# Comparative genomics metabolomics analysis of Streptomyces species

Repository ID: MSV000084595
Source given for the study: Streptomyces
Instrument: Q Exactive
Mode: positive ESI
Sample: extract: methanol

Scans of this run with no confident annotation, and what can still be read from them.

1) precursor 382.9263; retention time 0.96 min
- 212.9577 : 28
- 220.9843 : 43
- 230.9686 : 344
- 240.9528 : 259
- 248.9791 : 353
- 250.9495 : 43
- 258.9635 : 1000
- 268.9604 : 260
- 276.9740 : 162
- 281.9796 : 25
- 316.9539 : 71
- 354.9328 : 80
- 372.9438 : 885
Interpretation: Likely inorganic or metal-containing ion.

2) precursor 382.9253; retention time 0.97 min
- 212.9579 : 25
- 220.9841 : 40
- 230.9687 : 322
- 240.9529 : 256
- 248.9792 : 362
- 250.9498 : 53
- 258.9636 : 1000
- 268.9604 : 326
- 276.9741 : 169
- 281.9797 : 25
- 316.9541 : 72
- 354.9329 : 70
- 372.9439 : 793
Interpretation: Likely inorganic or metal-containing ion.

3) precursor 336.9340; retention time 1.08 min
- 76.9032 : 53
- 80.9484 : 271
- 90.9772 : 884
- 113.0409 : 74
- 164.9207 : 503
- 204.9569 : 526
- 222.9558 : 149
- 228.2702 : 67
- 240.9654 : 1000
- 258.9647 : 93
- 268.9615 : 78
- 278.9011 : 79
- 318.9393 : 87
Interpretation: Likely inorganic or metal-containing ion.

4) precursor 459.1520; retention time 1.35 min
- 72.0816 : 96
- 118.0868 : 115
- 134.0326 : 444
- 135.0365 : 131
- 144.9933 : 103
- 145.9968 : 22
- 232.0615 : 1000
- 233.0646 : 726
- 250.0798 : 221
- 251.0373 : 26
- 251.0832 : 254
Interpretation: Small ions: 118.0868 C5H12NO2+. Formula candidates: C16H28N4NaO8S+ (81% of fragment height). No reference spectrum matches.

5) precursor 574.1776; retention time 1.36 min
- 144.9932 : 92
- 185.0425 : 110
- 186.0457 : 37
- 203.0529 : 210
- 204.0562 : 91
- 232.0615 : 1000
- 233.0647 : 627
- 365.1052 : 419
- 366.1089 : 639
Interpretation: Formula candidates: C32H27F3N3O2S+ (98% of fragment height). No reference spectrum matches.

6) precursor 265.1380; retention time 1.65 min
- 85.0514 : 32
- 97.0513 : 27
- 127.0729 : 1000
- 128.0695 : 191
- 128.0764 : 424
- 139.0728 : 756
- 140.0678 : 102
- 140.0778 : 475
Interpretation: [M+H]+ of C7H12N12; a weak lead is Nc1nc(N)nc(NCNc2nc(N)nc(N)n2)n1 or something close to it.
Possible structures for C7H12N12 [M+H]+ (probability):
- Nc1nc(N)nc(NCNc2nc(N)nc(N)n2)n1 (0.36)
- none of these (0.64)

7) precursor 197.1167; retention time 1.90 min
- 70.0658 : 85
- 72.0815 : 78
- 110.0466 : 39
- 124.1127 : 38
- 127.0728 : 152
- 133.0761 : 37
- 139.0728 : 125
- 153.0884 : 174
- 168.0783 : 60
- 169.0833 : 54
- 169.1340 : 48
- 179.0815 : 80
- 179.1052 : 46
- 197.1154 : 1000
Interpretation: Small ions: 124.1127 C8H14N+. Formula: undetermined. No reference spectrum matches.

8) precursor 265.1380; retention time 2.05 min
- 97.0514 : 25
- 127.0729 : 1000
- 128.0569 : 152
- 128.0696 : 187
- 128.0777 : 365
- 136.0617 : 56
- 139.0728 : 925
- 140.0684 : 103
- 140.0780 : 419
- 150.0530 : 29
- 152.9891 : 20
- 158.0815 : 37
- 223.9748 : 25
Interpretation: [M+H]+ of C7H12N12; best candidate, uncertain: Nc1nc(N)nc(NCNc2nc(N)nc(N)n2)n1.
Possible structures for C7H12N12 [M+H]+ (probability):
- Nc1nc(N)nc(NCNc2nc(N)nc(N)n2)n1 (0.62)
- none of these (0.38)

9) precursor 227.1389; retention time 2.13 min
- 70.0659 : 1000 (C4H8N+ (C7H11NO3 lost))
- 79.0218 : 177
- 84.0814 : 305 (C5H10N+ (C6H9NO3 lost))
- 110.0464 : 159
- 116.0711 : 145 (C5H10NO2+ (C6H9NO lost))
- 127.0728 : 429
- 139.0728 : 271
- 142.0864 : 943 (C7H12NO2+ (C4H7NO lost))
- 169.0833 : 251
- 170.0813 : 173 (C8H12NO3+ (C3H7N lost))
- 183.0910 : 135
- 187.1885 : 273
- 197.0775 : 774
- 212.1035 : 182
Interpretation: Ion C11H19N2O3+, likely [M+H]+ of C11H18N2O3; structure open.

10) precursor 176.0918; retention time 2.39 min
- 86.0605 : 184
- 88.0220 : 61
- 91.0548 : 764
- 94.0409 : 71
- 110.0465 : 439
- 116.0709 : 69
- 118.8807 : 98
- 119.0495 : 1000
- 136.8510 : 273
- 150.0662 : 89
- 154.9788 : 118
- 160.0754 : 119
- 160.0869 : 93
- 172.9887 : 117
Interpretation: The ion is C7H14NO4+. This scan alone may not settle the call. Some main peaks are unassigned, so the spectrum may be mixed.

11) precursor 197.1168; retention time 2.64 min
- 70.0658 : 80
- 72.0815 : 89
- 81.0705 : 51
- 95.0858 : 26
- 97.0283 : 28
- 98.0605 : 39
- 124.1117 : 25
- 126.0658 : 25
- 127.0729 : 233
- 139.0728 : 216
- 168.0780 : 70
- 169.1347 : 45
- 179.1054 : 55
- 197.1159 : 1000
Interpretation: Mass differences fit H2O to 179.1054. Small ions: 97.0283 C5H5O2+, 95.0858 C7H11+, 81.0705 C6H9+. Formula: undetermined. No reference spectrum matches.

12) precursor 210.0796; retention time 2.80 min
- 70.0659 : 818 (C4H8N+ (C3H8O4S lost))
- 86.0970 : 773 (C5H12N+ (C2H4O4S lost))
- 98.0605 : 332 (C5H8NO+ (C2H8O3S lost))
- 114.0917 : 115 (C6H12NO+ (CH4O3S lost))
- 123.0113 : 70 (C3H7O3S+ (C4H9NO lost))
- 127.0727 : 89
- 134.0601 : 273
- 138.1280 : 166
- 140.0706 : 100 (C7H10NO2+ (H6O2S lost))
- 152.0707 : 1000
- 154.0738 : 66
- 155.1542 : 78
- 167.1039 : 197
- 183.1491 : 218
Interpretation: Tentative composition C7H16NO4S+.
Possible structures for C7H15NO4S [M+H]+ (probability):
- 3[N-Morpholino]propane sulfonic acid, O=S(=O)(O)CCCN1CCOCC1 (0.17)
- none of these (0.83)

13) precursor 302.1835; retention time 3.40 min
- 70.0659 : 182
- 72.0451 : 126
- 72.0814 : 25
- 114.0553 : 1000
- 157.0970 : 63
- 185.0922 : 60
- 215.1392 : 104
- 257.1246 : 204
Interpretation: Small ions: 157.0970 C7H13N2O2+, 114.0553 C5H8NO2+. Formula: undetermined. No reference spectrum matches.

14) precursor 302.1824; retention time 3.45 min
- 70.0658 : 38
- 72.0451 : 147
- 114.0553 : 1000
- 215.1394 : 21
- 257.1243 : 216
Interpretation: Mass differences fit C2H7N to 257.1243. Small ions: 114.0553 C5H8NO2+, 72.0451 C3H6NO+. Formula: undetermined. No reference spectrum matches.

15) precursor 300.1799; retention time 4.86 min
- 70.0658 : 184 (C4H8N+)
- 83.0497 : 58 (C5H7O+)
- 84.0814 : 57 (C5H10N+)
- 86.0970 : 61 (C5H12N+)
- 99.0443 : 44 (C5H7O2+)
- 102.0919 : 108 (C5H12NO+ (C10H14O4 lost))
- 124.0758 : 154 (C7H10NO+ (C8H16O4 lost))
- 126.0915 : 322 (C7H12NO+ (C8H14O4 lost))
- 144.1021 : 44 (C7H14NO2+ (C8H12O3 lost))
- 145.0496 : 333 (C6H9O4+ (C9H17NO lost))
- 162.0761 : 40
- 187.1079 : 184
- 202.1075 : 1000 (C9H16NO4+ (C6H10O lost))
- 300.1811 : 354 (precursor)
Interpretation: Tentative composition C15H26NO5+.
